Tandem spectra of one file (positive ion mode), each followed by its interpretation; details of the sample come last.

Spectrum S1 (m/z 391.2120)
391.2096	90	precursor
359.1847	43	C21H27O5+ (CH4O lost)
281.1536	40	C19H21O2+
183.1171	35	C14H15+
159.1170	39	C12H15+
149.0234	100	C8H5O3+
119.0855	41	C9H11+
109.0649	36	C7H9O+
107.0856	35	C8H11+
95.0856	36	C7H11+
Result: Likely formula C22H30O6 ([M+H]+, ion C22H31O6+). (p = 0.83). RT 9.8 min.
Structure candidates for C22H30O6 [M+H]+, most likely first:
  C=C1CC23CC1CCC2C1(C=O)CC(O)CC(C)(C(=O)OC)C1C3C(=O)OC 0.04
  C=C1CC23CC1(O)CCC2C1(C=O)CCCC(C)(C(=O)OC)C1C3C(=O)OC 0.03
  C=C1CC23CC1C(O)CC2C1(C=O)CCCC(C)(C(=O)OC)C1C3C(=O)OC 0.03
  other 0.90

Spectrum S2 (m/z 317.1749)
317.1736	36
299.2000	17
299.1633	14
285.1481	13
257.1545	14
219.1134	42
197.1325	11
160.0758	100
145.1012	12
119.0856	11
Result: Composition C19H25O4+; not identified further. RT 9.8 min.

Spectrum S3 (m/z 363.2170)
363.2163	80	precursor
345.2062	79	C21H29O4+ (H2O lost)
331.1907	64	C20H27O4+ (CH4O lost)
313.1786	100
285.1846	52	C19H25O2+ (C2H6O3 lost)
271.1689	52	C18H23O2+ (C3H8O3 lost)
253.1588	41	C18H21O+
157.1014	39	C12H13+
107.0855	44	C8H11+
95.0855	40	C7H11+
Result: Likely formula C21H30O5 ([M+H]+, ion C21H31O5+). (p = 0.71). RT 9.8 min.

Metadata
Source given for the study: environmental samples
MS platform: Q Exactive
Preparation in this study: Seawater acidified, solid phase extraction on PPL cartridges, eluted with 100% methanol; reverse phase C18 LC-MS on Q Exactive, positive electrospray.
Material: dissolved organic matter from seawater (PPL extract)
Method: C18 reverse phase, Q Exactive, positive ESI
Extract: solid phase extraction (PPL), methanol
Title: Lab ETNP 2017 and 2018
MassIVE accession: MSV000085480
